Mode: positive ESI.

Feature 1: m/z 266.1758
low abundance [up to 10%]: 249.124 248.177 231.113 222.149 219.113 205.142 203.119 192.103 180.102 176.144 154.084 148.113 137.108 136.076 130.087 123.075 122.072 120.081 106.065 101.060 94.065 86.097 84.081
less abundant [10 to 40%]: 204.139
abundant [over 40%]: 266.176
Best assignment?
Tentative composition C15H24NO3+. This ion alone may not settle the call. Estimated probability 0.72. RT 2.3 min.
Fragment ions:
84.081 = C5H10N+
86.097 = C5H12N+
94.065 = C6H8N+
101.060 = C5H9O2+
106.065 = C7H8N+
120.081 = C8H10N+
130.087 = C6H12NO2+
136.076 = C8H10NO+
148.113 = C10H14N+
176.144 = C12H18N+ (C3H6O3 lost)
180.102 = C10H14NO2+ (C5H10O lost)
192.103 = C11H14NO2+ (C4H10O lost)
204.139 = C13H18NO+ (C2H6O2 lost)
222.149 = C13H20NO2+ (C2H4O lost)
266.176 = precursor

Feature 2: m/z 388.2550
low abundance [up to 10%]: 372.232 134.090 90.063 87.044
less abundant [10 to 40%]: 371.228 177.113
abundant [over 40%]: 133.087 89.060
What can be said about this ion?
[M+NH4]+ of C16H34O9, probably Octaethylene glycol, OCCOCCOCCOCCOCCOCCOCCOCCO. Class: Organooxygen compounds. Estimated probability 0.90. RT 2.4 min.
Ranked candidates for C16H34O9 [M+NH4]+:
Octaethylene glycol, OCCOCCOCCOCCOCCOCCOCCOCCO (0.90)
something else (0.10)
Fragment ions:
87.044 = C4H7O2+
89.060 = C4H9O2+
133.087 = C6H13O3+
177.113 = C8H17O4+
371.228 = C16H35O9+ (NH3 lost)

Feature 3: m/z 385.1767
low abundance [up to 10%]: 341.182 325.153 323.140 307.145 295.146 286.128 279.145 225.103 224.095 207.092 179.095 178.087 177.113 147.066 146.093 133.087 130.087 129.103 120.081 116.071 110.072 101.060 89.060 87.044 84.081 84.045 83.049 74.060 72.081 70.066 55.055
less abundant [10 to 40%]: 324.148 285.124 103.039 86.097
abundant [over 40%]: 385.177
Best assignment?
Tentative composition C21H25N2O5+. Estimated probability 0.61. RT 2.3 min.
Fragment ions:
55.055 = C4H7+
70.066 = C4H8N+
72.081 = C4H10N+
74.060 = C3H8NO+
83.049 = C5H7O+
84.045 = C4H6NO+
84.081 = C5H10N+
86.097 = C5H12N+
87.044 = C4H7O2+
101.060 = C5H9O2+
103.039 = C4H7O3+
116.071 = C5H10NO2+
120.081 = C8H10N+
129.103 = C6H13N2O+
130.087 = C6H12NO2+
147.066 = C6H11O4+
178.087 = C10H12NO2+
207.092 = C14H11N2+
224.095 = C14H12N2O+•
225.103 = C14H13N2O+
285.124 = C16H17N2O3+
295.146 = C18H19N2O2+ (C3H6O3 lost)
307.145 = C19H19N2O2+ (C2H6O3 lost)
323.140 = C19H19N2O3+ (C2H6O2 lost)
324.148 = C19H20N2O3+•
385.177 = precursor

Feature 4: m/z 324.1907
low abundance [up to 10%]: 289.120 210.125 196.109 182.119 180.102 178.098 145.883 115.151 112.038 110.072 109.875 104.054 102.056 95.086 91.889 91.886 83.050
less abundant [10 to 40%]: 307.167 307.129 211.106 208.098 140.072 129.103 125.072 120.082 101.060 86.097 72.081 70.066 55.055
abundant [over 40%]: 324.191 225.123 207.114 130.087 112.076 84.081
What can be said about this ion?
Tentative composition C14H27N3NaO4+. Estimated probability 0.56. RT 2.2 min.
Fragment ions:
55.055 = C4H7+
70.066 = C4H8N+
72.081 = C4H10N+
83.050 = C5H7O+
84.081 = C5H10N+
86.097 = C5H12N+
95.086 = C7H11+
101.060 = C5H9O2+
102.056 = C4H8NO2+
110.072 = C5H8N3+
112.038 = C3H7NNaO2+
112.076 = C6H10NO+
120.082 = C8H10N+
125.072 = C6H9N2O+
129.103 = C6H13N2O+
130.087 = C6H12NO2+
140.072 = C7H10NO2+
178.098 = C9H12N3O+
180.102 = C10H14NO2+
182.119 = C10H16NO2+
207.114 = C11H15N2O2+
208.098 = C11H14NO3+
210.125 = C10H16N3O2+
211.106 = C8H16N2NaO3+
324.191 = precursor

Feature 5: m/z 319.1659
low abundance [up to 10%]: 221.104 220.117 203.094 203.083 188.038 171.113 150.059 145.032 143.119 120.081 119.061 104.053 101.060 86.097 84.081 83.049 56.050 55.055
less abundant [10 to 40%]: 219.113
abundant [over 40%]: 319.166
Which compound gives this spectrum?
Tentative composition C17H23N2O4+. Estimated probability 0.50. RT 2.2 min.
Ranked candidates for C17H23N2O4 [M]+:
O=C(O)CCCCn1c[n+](CCCCC(=O)O)c2ccccc21 (in silico) (0.15)
something else (0.85)
Fragment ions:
55.055 = C4H7+
83.049 = C5H7O+
84.081 = C5H10N+
86.097 = C5H12N+
101.060 = C5H9O2+
119.061 = C7H7N2+
120.081 = C8H10N+
143.119 = C7H15N2O+
171.113 = C8H15N2O2+
203.083 = C11H11N2O2+
219.113 = C12H15N2O2+
319.166 = precursor

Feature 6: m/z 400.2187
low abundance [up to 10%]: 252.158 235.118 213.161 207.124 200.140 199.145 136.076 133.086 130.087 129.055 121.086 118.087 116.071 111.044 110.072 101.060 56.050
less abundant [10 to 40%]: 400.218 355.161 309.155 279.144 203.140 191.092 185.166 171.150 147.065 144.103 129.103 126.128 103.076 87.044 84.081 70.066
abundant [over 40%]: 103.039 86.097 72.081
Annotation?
Tentative composition C16H34NO10+. Estimated probability 0.59. RT 2.3 min.
Fragment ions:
87.044 = C4H7O2+
101.060 = C5H9O2+
103.039 = C4H7O3+
103.076 = C5H11O2+
111.044 = C6H7O2+
121.086 = C5H13O3+
129.055 = C6H9O3+
133.086 = C6H13O3+
147.065 = C6H11O4+
191.092 = C8H15O5+
207.124 = C9H19O5+
235.118 = C10H19O6+
279.144 = C12H23O7+
309.155 = C13H25O8+ (C3H9NO2 lost)
355.161 = C14H27O10+ (C2H7N lost)
400.218 = precursor

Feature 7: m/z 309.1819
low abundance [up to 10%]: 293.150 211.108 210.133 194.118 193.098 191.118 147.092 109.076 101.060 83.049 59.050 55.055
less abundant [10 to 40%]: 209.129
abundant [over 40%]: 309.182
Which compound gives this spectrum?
Tentative composition C16H25N2O4+. This spectrum alone may not be enough to confirm it. Estimated probability 0.81. RT 2.3 min.
Fragment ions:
55.055 = C4H7+
83.049 = C5H7O+
101.060 = C5H9O2+
109.076 = C6H9N2+
147.092 = C9H11N2+
193.098 = C10H13N2O2+
194.118 = C11H16NO2+
209.129 = C11H17N2O2+
211.108 = C10H15N2O3+ (C6H10O lost)
293.150 = C15H21N2O4+ (CH4 lost)
309.182 = precursor

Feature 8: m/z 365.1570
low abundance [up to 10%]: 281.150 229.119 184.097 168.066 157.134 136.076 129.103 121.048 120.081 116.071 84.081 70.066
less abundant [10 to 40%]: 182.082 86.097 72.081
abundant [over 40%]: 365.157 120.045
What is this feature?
By mass alone: 157.134 C8H17N2O+, 120.081 C8H10N+, 86.097 C5H12N+, 84.081 C5H10N+, 72.081 C4H10N+, 70.066 C4H8N+. Often a marker: 86.097 (leucine or isoleucine immonium); isomers are possible. Formula: undetermined. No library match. RT 2.2 min.

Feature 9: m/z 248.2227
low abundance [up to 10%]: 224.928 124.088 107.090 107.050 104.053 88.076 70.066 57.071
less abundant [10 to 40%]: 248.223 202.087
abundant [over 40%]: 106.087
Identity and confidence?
Ion C13H30NO3+, likely [M+H]+ of C13H29NO3; structure open. Class: Organonitrogen compounds. Estimated probability 0.80. RT 2.3 min.
Fragment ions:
57.071 = C4H9+
70.066 = C4H8N+
88.076 = C4H10NO+
106.087 = C4H12NO2+
248.223 = precursor

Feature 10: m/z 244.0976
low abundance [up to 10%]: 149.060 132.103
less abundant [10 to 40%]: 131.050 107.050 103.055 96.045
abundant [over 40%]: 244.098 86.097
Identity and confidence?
Tentative composition C14H14NO3+. Estimated probability 0.56. RT 2.3 min.
Ranked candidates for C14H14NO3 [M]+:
2-(3-hydroxypyridin-1-ium-1-yl)-3-phenylpropanoate, O=C(O)C(Cc1ccccc1)[n+]1cccc(O)c1 (0.46)
something else (0.54)
Fragment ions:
96.045 = C5H6NO+
103.055 = C8H7+
107.050 = C7H7O+
131.050 = C9H7O+
149.060 = C9H9O2+ (C5H5NO lost)
244.098 = precursor

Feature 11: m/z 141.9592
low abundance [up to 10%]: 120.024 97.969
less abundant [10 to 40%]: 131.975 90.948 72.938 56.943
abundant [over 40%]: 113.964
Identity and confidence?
Reads as inorganic or metal-containing ion. Estimated probability 0.80. RT 2.3 min.

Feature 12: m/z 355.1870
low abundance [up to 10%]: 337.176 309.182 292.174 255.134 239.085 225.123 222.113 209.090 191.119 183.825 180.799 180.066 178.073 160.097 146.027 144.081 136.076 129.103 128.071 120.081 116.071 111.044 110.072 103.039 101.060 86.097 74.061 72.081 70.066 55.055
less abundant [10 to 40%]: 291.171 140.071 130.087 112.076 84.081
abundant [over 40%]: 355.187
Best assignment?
Tentative composition C17H27N2O6+. A better scan would help confirm this. Estimated probability 0.81. RT 2.3 min.
Fragment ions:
55.055 = C4H7+
70.066 = C4H8N+
72.081 = C4H10N+
74.061 = C3H8NO+
84.081 = C5H10N+
86.097 = C5H12N+
101.060 = C5H9O2+
103.039 = C4H7O3+
111.044 = C6H7O2+
112.076 = C6H10NO+
116.071 = C5H10NO2+
120.081 = C8H10N+
128.071 = C6H10NO2+
129.103 = C6H13N2O+
130.087 = C6H12NO2+
136.076 = C8H10NO+
140.071 = C7H10NO2+
144.081 = C10H10N+
160.097 = C7H14NO3+
180.066 = C9H10NO3+
191.119 = C11H15N2O+
222.113 = C12H16NO3+
291.171 = C16H23N2O3+ (CH2O2 + H2O lost)
309.182 = C16H25N2O4+ (CH2O2 lost)
355.187 = precursor

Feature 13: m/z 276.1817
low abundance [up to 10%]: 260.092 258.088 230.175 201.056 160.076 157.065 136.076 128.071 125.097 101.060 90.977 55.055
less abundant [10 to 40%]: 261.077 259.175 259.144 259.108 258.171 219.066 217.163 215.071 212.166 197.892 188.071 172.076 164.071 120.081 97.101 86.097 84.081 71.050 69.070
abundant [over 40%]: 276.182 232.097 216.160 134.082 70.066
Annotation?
Ion C13H26NO5+, likely [M+H]+ of C13H25NO5; structure open. Class: Carboxylic acids and derivatives. Estimated probability 0.75. RT 2.3 min.
Fragment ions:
55.055 = C4H7+
69.070 = C5H9+
70.066 = C4H8N+
71.050 = C4H7O+
84.081 = C5H10N+
86.097 = C5H12N+
97.101 = C7H13+
101.060 = C5H9O2+
120.081 = C8H10N+
125.097 = C8H13O+
128.071 = C6H10NO2+
134.082 = C5H12NO3+
136.076 = C8H10NO+
160.076 = C10H10NO+
212.166 = C12H22NO2+ (CH2O2 + H2O lost)
216.160 = C11H22NO3+ (C2H4O2 lost)
258.171 = C13H24NO4+ (H2O lost)
276.182 = precursor

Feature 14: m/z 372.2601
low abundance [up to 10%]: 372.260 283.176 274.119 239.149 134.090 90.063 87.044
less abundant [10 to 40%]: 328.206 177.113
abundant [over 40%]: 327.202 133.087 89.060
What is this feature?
Ion C16H38NO8+, likely [M+NH4]+ of C16H34O8; structure open. Class: Organooxygen compounds. Estimated probability 0.87. RT 2.2 min.
Ranked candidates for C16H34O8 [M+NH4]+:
CCOCCOCCOCCOCCOCCOCCOCCO (0.30)
CCC(O)COCCOCCOCCOCCOCCOCCO (0.05)
something else (0.65)
Fragment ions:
89.060 = C4H9O2+
133.087 = C6H13O3+
177.113 = C8H17O4+
239.149 = C10H23O6+
283.176 = C12H27O7+ (C4H11NO lost)
327.202 = C14H31O8+ (C2H7N lost)
372.260 = precursor

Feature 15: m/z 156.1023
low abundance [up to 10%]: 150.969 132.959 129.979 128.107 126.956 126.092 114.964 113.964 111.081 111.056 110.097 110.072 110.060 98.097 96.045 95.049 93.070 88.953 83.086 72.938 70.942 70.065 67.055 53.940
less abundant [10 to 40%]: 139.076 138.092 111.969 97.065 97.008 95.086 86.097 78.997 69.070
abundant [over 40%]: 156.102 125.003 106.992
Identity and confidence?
Ion C8H14NO2+, likely [M+H]+ of C8H13NO2; structure open. Some main peaks are unassigned, so the spectrum may be mixed. RT 2.3 min.

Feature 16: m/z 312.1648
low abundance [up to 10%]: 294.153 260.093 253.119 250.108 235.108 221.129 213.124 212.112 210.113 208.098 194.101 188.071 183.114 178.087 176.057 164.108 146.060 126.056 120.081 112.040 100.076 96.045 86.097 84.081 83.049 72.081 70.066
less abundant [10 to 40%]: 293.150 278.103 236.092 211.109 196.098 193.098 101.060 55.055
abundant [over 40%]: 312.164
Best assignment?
By mass alone: 164.108 C10H14NO+, 126.056 C6H8NO2+, 120.081 C8H10N+, 112.040 C5H6NO2+, 101.060 C5H9O2+, 100.076 C5H10NO+, 96.045 C5H6NO+, 86.097 C5H12N+, 84.081 C5H10N+, 83.049 C5H7O+, 72.081 C4H10N+, 70.066 C4H8N+, 55.055 C4H7+. Often a marker: 86.097 (leucine or isoleucine immonium), 84.081 (lysine or pipecolate immonium), 70.066 (proline immonium); isomers are possible. Formula: undetermined. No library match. RT 2.3 min.

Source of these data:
Organism: Homo sapiens
Instrument: Q Exactive
This injection: treatment: vegan diet; method: Q Exactive, C18 reverse phase, positive mode; material: feces; extract: methanol-water (1:1); material form: aqueous
Data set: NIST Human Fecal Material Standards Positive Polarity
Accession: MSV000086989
